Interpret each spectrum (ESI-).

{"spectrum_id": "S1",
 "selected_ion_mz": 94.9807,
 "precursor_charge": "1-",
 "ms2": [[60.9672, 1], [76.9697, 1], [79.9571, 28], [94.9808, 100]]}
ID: Tentatively Methanesulfonic acid, CS(=O)(=O)O (CH4O3S, [M-H]-). Likely class: Organic sulfonic acids and derivatives. Observed at 6.8 min.
Candidates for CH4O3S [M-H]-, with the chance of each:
0.51 Methanesulfonic acid, CS(=O)(=O)O
0.12 methanesulfinoperoxoic acid, CS(=O)OO
0.04 C=S(=O)(O)O
0.33 not listed
Annotated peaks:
m/z 94.9808 CH3O3S- (precursor)
m/z 76.9697 CHO2S- loss of H2O

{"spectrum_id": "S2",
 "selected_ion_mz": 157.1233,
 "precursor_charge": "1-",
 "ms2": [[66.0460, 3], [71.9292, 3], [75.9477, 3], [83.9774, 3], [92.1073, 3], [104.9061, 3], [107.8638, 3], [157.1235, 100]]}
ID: Best ion formula, uncertain: C9H17O2-. Observed at 6.9 min.

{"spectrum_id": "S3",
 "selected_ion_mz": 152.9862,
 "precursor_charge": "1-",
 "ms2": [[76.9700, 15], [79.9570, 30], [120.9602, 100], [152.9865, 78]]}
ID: Tentatively 2-methoxy-2-oxoethanesulfonic acid, COC(=O)CS(=O)(=O)O (C3H6O5S, [M-H]-). Likely class: Organic sulfonic acids and derivatives. Observed at 6.6 min.
Candidates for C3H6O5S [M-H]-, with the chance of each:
0.54 2-methoxy-2-oxoethanesulfonic acid, COC(=O)CS(=O)(=O)O
0.46 not listed
Annotated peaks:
m/z 152.9865 C3H5O5S- (precursor)
m/z 120.9602 C2HO4S- loss of CH4O
m/z 76.9700 CHO2S- loss of C2H4O3

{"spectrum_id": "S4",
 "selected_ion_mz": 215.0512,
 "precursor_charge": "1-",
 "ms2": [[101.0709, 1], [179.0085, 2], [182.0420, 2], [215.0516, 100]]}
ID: Reads as inorganic or metal-containing ion. This scan alone may not settle the call. Observed at 6.5 min.

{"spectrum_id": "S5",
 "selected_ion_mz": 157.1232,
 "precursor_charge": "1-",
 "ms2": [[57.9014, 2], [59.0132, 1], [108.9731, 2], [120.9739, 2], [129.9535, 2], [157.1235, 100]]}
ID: Best ion formula, uncertain: C9H17O2-. Observed at 7.4 min.

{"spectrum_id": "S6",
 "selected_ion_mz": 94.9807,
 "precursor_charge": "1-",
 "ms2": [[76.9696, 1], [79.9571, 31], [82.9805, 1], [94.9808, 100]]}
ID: Tentatively Methanesulfonic acid, CS(=O)(=O)O (CH4O3S, [M-H]-). Likely class: Organic sulfonic acids and derivatives. Observed at 7.4 min.
Candidates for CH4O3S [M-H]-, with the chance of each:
0.60 Methanesulfonic acid, CS(=O)(=O)O
0.12 methanesulfinoperoxoic acid, CS(=O)OO
0.04 C=S(=O)(O)O
0.24 not listed

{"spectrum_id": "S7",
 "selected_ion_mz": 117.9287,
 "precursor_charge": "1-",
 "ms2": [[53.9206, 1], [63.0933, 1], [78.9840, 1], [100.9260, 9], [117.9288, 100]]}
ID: Reads as inorganic or metal-containing ion. Observed at 7.4 min.

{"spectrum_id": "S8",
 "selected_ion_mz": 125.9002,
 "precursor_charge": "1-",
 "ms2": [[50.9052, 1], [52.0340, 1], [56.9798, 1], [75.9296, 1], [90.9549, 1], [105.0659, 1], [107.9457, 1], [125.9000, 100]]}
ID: Reads as inorganic or metal-containing ion. The spectrum may be mixed. Observed at 6.7 min.

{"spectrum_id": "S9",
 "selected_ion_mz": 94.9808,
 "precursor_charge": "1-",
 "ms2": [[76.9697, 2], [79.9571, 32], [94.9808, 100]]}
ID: Tentatively Methanesulfonic acid, CS(=O)(=O)O or a related isomer (CH4O3S, [M-H]-). Observed at 7.0 min.
Candidates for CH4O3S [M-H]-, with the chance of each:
0.48 Methanesulfonic acid, CS(=O)(=O)O
0.52 not listed
Annotated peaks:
m/z 94.9808 CH3O3S- (precursor)
m/z 76.9697 CHO2S- loss of H2O

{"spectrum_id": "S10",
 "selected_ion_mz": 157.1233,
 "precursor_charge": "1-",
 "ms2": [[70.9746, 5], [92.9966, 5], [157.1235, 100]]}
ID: Ion formula C9H17O2-; adduct and structure open. This scan alone may not settle the call. Observed at 7.0 min.

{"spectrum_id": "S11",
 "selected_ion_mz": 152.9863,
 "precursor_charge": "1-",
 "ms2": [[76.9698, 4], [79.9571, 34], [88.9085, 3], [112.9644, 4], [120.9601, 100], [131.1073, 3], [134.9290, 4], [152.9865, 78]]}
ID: Tentatively 2-methoxy-2-oxoethanesulfonic acid, COC(=O)CS(=O)(=O)O (C3H6O5S, [M-H]-). Likely class: Organic sulfonic acids and derivatives. Observed at 6.5 min.
Candidates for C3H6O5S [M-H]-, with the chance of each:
0.53 2-methoxy-2-oxoethanesulfonic acid, COC(=O)CS(=O)(=O)O
0.47 not listed
Annotated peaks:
m/z 152.9865 C3H5O5S- (precursor)
m/z 120.9601 C2HO4S- loss of CH4O
m/z 76.9698 CHO2S- loss of C2H4O3

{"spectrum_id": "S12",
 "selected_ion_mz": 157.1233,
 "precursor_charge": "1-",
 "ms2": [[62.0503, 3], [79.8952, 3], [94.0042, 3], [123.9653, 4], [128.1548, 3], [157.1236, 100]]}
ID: Ion formula C9H17O2-; adduct and structure open. The spectrum may be mixed. Observed at 6.7 min.

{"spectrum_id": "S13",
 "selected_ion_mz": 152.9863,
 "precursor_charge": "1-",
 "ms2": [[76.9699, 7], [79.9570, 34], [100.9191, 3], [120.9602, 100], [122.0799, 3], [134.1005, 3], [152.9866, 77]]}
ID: Tentatively 2-methoxy-2-oxoethanesulfonic acid, COC(=O)CS(=O)(=O)O (C3H6O5S, [M-H]-). Likely class: Organic sulfonic acids and derivatives. Observed at 6.7 min.
Candidates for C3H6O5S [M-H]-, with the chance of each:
0.54 2-methoxy-2-oxoethanesulfonic acid, COC(=O)CS(=O)(=O)O
0.46 not listed
Annotated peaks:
m/z 152.9866 C3H5O5S- (precursor)
m/z 120.9602 C2HO4S- loss of CH4O
m/z 76.9699 CHO2S- loss of C2H4O3

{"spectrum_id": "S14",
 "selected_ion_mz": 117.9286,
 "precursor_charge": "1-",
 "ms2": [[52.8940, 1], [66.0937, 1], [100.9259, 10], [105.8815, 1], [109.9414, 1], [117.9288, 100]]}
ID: Reads as inorganic or metal-containing ion. Observed at 7.0 min.

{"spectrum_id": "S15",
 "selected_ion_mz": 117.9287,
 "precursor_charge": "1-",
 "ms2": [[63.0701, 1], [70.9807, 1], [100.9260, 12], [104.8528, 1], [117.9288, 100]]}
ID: Reads as inorganic or metal-containing ion. Observed at 6.9 min.

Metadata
Species: Mus musculus
Instrument: Thermo Exactive Plus Orbitrap
Treatment: cystine starvation
Genotype: wild type
Method: HILIC, negative mode
Time: 9 h
Material: bone marrow-derived macrophages
Run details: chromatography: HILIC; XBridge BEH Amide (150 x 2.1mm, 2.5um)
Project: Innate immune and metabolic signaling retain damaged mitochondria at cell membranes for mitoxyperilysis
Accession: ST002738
